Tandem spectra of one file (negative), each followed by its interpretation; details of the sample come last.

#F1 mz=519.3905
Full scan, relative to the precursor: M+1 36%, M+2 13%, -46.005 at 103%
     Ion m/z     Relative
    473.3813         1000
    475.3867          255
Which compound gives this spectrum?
The ion is C28H55O8-. This scan alone may not settle the call. Retention time: 9.3 min.

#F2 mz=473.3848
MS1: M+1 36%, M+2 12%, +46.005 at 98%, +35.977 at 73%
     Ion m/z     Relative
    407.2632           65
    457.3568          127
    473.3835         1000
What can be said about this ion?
Tentative composition C27H53O6-. This ion alone may not settle the call. Retention time: 9.3 min.

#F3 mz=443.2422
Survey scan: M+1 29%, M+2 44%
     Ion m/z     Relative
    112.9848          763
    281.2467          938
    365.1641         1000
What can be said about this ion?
The ion is C26H35O6-. This scan alone may not settle the call. Much of the strong signal is not assigned to this ion. Retention time: 9.3 min.

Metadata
Instrument: Bruker timsTOF
Run type: blank
Study: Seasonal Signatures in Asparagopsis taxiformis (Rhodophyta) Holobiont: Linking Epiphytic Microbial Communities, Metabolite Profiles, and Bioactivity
